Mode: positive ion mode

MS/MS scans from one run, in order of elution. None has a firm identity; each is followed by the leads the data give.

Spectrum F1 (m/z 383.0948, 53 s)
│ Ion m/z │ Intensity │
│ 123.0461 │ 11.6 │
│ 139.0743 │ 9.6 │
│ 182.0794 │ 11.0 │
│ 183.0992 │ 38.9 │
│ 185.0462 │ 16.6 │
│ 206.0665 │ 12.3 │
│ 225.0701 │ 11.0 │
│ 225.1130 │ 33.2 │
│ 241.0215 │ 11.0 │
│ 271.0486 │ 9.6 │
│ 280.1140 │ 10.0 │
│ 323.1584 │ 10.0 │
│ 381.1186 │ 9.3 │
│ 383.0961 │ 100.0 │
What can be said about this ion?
Tentative composition C15H20NaO10+. This ion alone may not settle the call.

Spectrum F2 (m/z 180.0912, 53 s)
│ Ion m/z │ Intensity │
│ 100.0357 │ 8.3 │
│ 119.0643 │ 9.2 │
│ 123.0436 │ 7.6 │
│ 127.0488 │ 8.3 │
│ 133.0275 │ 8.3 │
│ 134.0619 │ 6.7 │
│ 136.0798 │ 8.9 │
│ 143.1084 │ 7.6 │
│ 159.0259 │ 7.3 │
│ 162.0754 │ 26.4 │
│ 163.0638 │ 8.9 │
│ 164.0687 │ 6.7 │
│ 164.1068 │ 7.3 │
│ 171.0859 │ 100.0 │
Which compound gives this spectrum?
Unassigned.

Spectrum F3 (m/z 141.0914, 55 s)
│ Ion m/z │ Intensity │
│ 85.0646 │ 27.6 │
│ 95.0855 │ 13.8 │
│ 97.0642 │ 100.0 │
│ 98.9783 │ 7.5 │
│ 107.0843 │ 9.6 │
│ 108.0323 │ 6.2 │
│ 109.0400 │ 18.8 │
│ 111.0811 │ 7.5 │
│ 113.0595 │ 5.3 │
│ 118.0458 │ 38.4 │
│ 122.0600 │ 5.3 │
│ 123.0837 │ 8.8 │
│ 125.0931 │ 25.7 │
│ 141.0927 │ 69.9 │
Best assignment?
Precursor loses CH2O2 to 95.0855. By mass alone: 113.0595 C6H9O2+, 95.0855 C7H11+, 85.0646 C5H9O+.

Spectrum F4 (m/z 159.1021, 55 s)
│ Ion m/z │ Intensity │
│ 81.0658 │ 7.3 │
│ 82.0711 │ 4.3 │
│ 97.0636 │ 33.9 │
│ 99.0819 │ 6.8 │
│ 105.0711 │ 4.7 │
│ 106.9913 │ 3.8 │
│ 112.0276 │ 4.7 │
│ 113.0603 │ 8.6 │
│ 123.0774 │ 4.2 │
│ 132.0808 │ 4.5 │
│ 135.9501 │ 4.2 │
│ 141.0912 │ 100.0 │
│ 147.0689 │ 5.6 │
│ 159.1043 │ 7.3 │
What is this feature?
C8H15O3+; most likely C8H14O3 as [M+H]+. No structure assigned. This scan alone may not settle the call.
Peaks: 141.0912 C8H13O2+ (H2O lost); 113.0603 C6H9O2+ (C2H6O lost); 97.0636 C6H9O+ (C2H6O2 lost)

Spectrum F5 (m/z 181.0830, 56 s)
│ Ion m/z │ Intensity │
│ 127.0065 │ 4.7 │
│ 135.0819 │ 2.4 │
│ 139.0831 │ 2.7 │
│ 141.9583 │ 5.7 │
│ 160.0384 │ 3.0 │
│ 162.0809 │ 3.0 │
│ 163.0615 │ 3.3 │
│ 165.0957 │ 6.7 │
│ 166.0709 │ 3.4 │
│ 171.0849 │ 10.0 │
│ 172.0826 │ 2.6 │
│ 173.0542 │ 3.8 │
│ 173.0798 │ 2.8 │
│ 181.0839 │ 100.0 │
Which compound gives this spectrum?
Tentative composition C8H14NaO3+. This scan alone may not settle the call.

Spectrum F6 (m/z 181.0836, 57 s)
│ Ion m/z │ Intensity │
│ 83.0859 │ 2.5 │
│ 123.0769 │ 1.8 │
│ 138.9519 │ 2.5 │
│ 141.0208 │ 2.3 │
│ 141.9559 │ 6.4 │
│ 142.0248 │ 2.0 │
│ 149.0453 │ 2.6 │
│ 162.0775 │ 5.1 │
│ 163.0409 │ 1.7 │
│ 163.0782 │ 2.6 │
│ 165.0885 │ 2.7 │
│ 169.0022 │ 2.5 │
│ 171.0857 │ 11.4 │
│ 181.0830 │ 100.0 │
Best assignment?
Tentative composition C8H14NaO3+. This scan alone may not settle the call.

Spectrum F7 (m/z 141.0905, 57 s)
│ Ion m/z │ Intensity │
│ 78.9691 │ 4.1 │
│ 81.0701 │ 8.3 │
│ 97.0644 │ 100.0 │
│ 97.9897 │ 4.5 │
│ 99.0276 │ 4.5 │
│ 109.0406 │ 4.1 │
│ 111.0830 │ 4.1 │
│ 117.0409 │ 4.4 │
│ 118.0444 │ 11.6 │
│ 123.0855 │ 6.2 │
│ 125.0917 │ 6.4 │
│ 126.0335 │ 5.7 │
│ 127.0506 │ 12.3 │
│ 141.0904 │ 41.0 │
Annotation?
Composition C8H13O2+; not identified further. This scan alone may not settle the call.
Peaks: 141.0904 C8H13O2+ (precursor); 97.0644 C6H9O+ (C2H4O lost); 81.0701 C6H9+ (C2H4O2 lost)

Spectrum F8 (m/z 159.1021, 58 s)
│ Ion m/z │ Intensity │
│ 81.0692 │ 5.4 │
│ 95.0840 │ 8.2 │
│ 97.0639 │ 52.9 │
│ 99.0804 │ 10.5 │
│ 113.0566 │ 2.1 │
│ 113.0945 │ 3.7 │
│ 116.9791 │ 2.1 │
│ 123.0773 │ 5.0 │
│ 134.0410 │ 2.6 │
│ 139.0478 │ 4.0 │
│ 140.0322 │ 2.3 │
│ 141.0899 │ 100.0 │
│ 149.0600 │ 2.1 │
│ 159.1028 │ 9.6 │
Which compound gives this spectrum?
C8H15O3+; most likely C8H14O3 as [M+H]+. No structure assigned. This scan alone may not settle the call.
Peaks: 159.1028 C8H15O3+ (precursor); 141.0899 C8H13O2+ (H2O lost); 99.0804 C6H11O+ (C2H4O2 lost); 97.0639 C6H9O+ (C2H6O2 lost); 81.0692 C6H9+ (C2H6O3 lost)

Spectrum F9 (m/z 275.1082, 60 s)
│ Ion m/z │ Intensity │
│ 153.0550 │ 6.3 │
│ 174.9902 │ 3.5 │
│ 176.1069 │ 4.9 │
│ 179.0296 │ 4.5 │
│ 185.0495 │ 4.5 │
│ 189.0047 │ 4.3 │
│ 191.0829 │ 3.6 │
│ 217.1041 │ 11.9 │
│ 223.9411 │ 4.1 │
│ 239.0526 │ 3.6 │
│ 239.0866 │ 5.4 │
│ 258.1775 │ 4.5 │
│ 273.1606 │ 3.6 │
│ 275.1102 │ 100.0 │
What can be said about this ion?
Precursor loses 2 H2O to 239.0866. By mass alone: 153.0550 C8H9O3+.

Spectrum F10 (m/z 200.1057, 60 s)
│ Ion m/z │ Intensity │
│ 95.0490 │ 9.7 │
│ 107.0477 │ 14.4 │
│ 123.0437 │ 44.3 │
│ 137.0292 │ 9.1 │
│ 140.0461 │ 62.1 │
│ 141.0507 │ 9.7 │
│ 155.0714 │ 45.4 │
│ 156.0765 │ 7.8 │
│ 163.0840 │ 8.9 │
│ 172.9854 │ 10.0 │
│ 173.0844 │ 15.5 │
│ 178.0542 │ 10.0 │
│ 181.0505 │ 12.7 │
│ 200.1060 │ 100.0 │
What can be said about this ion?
By mass alone: 95.0490 C6H7O+.

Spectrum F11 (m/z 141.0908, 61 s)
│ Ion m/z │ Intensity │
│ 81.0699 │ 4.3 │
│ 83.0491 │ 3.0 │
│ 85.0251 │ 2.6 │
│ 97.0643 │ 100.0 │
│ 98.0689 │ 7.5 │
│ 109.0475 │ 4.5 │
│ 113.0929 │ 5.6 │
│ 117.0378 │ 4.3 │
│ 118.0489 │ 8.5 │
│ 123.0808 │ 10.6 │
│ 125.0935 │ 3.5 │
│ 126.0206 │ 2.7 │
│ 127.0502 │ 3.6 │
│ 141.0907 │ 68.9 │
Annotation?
C8H13O2+; most likely C8H12O2 as [M+H]+. No structure assigned. This scan alone may not settle the call.
Peaks: 141.0907 C8H13O2+ (precursor); 123.0808 C8H11O+ (H2O lost); 97.0643 C6H9O+ (C2H4O lost); 81.0699 C6H9+ (C2H4O2 lost)

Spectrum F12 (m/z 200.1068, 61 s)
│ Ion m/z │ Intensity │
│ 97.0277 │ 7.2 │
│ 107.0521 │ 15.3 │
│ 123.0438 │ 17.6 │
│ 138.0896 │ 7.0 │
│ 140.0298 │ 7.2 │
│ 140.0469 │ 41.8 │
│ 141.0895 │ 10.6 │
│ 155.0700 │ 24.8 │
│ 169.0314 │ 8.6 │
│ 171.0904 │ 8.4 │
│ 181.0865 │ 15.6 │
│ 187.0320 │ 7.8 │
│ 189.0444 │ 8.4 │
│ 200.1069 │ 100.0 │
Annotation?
Tentative composition C13H14NO+. This scan alone may not settle the call.

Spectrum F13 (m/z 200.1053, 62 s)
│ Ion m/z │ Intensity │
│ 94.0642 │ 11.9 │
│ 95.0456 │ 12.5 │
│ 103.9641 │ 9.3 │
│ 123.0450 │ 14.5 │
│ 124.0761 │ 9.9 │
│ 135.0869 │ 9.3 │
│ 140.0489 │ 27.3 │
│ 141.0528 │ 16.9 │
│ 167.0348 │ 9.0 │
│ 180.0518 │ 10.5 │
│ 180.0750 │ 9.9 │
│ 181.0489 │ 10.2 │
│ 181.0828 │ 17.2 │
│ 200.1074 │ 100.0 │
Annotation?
By mass alone: 124.0761 C7H10NO+, 94.0642 C6H8N+.

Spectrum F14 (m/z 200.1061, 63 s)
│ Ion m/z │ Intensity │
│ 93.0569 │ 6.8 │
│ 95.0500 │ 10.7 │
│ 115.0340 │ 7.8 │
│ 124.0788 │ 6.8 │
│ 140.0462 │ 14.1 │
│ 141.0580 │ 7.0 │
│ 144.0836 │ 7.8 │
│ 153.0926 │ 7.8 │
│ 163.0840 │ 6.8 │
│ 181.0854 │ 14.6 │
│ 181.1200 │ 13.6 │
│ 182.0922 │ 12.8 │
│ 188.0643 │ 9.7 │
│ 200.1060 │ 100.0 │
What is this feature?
Tentative composition C13H14NO+. This scan alone may not settle the call.

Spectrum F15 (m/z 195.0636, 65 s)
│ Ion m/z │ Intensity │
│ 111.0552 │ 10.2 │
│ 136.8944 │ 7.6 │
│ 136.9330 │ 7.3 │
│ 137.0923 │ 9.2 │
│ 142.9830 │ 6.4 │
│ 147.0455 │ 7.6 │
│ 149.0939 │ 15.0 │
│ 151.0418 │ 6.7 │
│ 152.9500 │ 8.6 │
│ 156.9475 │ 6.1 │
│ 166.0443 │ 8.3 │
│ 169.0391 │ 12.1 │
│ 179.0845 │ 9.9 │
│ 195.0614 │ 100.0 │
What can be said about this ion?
Tentative composition C8H12NaO4+. This scan alone may not settle the call.

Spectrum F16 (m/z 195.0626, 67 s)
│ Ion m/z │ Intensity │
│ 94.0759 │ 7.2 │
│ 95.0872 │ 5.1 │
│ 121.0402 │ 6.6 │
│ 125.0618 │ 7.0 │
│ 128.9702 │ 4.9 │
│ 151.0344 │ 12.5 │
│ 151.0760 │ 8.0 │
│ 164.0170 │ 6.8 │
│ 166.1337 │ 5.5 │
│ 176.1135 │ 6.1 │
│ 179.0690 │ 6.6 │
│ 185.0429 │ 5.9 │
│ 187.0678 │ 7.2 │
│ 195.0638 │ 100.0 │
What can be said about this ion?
Tentative composition C8H12NaO4+. This scan alone may not settle the call.

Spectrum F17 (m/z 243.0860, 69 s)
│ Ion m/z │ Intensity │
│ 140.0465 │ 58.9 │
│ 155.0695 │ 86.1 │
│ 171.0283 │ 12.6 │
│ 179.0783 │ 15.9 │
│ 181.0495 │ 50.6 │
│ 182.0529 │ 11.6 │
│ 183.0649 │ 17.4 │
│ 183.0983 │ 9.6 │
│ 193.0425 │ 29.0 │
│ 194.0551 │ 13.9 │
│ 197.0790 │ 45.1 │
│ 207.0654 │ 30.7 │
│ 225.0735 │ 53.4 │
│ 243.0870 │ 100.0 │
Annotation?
C11H15O6+; most likely C11H14O6 as [M+H]+. No structure assigned.
Peaks: 243.0870 C11H15O6+ (precursor); 207.0654 C11H11O4+ (2 H2O lost); 183.0649 C9H11O4+ (C2H4O2 lost); 181.0495 C9H9O4+ (C2H6O2 lost); 171.0283 C7H7O5+ (C4H8O lost); 155.0695 C8H11O3+ (C3H4O3 lost); 140.0465 C7H8O3+•
Ranked candidates for C11H14O6 [M+H]+: 2,3-dihydroxy-1-(4-hydroxy-3,5-dimethoxyphenyl)propan-1-one, COc1cc(C(=O)C(O)CO)cc(OC)c1O, p=0.21; COc1cc(C(=O)C(O)CO)cc(CO)c1O, p=0.07; 4-hydroxy-2-(1-hydroxyethyl)-3,5-dimethoxybenzoic acid, COc1cc(C(=O)O)c(C(C)O)c(OC)c1O, p=0.03; not listed, p=0.69

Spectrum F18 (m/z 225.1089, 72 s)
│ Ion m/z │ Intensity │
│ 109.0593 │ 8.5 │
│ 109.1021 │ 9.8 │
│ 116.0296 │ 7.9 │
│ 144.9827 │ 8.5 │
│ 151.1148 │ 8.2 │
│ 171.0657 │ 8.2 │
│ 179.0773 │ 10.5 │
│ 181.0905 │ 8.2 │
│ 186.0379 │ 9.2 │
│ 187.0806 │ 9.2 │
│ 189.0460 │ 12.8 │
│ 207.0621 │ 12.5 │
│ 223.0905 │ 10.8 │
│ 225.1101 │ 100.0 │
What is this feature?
Tentative composition C10H18NaO4+. This scan alone may not settle the call.

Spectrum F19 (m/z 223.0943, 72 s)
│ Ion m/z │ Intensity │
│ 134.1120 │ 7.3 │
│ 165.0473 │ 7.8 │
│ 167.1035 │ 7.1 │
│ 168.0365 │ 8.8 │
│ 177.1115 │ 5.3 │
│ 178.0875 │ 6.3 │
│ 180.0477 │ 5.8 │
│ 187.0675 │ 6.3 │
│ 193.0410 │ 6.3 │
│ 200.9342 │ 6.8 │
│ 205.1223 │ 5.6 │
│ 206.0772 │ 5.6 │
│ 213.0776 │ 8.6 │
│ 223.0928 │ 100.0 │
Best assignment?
Tentative composition C10H16NaO4+. This scan alone may not settle the call.

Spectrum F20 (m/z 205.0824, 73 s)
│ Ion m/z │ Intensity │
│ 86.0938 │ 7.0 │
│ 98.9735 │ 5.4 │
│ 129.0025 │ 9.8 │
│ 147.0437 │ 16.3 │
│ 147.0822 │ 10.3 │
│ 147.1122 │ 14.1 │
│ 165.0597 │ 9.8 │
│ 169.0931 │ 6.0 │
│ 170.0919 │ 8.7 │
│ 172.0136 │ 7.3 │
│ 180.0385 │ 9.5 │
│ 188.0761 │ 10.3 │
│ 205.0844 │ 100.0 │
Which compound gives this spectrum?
Tentative composition C10H14NaO3+. This scan alone may not settle the call.

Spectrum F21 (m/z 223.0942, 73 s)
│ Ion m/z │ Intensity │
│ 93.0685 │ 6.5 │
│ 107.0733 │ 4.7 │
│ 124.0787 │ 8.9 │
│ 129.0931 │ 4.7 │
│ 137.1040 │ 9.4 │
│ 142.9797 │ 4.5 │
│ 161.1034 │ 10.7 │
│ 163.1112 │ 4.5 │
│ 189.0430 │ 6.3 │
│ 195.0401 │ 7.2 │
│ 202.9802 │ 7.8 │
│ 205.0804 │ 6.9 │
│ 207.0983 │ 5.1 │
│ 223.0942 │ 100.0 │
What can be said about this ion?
Tentative composition C10H16NaO4+. This scan alone may not settle the call.

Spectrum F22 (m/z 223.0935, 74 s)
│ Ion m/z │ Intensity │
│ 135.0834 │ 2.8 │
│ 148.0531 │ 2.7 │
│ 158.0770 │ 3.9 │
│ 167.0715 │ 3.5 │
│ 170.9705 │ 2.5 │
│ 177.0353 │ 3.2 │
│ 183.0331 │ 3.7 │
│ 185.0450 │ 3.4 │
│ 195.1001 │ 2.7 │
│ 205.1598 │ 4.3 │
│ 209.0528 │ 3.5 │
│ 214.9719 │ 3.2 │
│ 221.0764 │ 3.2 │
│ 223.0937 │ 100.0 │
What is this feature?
Tentative composition C10H16NaO4+. This scan alone may not settle the call.

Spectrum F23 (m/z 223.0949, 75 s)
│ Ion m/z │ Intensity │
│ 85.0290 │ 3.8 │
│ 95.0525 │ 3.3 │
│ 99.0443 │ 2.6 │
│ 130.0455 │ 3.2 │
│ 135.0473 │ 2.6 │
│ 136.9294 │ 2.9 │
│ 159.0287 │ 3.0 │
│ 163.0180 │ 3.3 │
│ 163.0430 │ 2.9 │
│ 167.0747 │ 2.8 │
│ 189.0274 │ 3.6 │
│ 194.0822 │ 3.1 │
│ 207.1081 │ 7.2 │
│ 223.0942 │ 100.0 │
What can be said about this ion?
Tentative composition C10H16NaO4+. This scan alone may not settle the call.

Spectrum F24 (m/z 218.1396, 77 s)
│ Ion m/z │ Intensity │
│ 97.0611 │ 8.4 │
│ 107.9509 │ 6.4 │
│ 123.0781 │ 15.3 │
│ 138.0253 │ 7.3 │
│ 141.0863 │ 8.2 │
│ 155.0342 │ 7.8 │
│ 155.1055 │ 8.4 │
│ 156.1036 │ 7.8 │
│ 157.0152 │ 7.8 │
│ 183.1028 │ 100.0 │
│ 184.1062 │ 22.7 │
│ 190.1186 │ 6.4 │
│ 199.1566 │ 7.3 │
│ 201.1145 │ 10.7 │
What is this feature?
Tentative composition C10H20NO4+. This scan alone may not settle the call.

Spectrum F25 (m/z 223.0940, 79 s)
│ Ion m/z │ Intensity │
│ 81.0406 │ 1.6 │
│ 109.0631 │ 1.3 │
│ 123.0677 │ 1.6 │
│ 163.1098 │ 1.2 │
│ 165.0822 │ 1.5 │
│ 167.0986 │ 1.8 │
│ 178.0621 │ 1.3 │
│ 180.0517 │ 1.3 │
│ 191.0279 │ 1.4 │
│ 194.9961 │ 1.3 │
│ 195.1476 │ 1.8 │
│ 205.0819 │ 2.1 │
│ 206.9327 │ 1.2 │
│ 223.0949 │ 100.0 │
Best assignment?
Tentative composition C10H16NaO4+. This scan alone may not settle the call.

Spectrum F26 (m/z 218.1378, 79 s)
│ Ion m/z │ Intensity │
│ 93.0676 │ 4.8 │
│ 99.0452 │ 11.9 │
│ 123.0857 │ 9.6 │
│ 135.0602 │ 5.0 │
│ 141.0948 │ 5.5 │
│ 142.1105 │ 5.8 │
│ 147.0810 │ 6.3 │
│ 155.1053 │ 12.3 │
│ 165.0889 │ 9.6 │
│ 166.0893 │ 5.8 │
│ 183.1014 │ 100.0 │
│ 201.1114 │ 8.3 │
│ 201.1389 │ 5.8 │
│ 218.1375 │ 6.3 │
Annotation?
Tentative composition C10H20NO4+.
Peaks: 218.1375 C10H20NO4+ (precursor); 201.1114 C10H17O4+ (NH3 lost); 183.1014 C10H15O3+ (H2O + NH3 lost); 155.1053 C9H15O2+ (CH5NO2 lost); 147.0810 C10H11O+ (H9NO3 lost)

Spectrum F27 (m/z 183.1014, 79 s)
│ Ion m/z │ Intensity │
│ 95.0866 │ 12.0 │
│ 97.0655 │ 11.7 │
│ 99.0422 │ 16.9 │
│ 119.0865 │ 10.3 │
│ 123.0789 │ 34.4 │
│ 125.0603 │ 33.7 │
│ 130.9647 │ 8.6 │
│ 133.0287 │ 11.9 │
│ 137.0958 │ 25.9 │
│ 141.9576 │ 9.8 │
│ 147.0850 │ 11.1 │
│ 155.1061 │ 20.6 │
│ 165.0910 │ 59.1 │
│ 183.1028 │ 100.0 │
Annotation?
Precursor loses H2O to 165.0910, CO to 155.1061, CH2O2 to 137.0958, C2H4O2 to 123.0789. By mass alone: 165.0910 C10H13O2+, 155.1061 C9H15O2+, 137.0958 C9H13O+.

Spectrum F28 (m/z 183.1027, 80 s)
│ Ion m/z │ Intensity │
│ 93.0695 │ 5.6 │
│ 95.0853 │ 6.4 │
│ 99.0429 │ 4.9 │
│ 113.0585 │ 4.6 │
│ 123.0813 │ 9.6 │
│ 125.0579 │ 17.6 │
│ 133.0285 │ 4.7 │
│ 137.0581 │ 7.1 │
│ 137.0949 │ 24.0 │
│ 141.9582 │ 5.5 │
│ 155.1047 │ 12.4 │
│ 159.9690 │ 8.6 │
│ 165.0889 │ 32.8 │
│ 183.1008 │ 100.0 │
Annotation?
Precursor loses C2H4O2 to 123.0813. By mass alone: 95.0853 C7H11+, 93.0695 C7H9+.

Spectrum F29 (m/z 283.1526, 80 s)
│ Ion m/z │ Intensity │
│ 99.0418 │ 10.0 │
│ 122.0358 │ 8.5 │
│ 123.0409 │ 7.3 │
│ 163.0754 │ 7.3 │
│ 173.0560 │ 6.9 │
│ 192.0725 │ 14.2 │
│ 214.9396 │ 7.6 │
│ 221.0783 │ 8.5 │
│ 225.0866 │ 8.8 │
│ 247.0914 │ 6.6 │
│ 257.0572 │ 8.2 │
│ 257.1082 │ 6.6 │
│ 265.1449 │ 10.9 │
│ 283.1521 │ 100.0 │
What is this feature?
Tentative composition C15H23O5+. This scan alone may not settle the call.
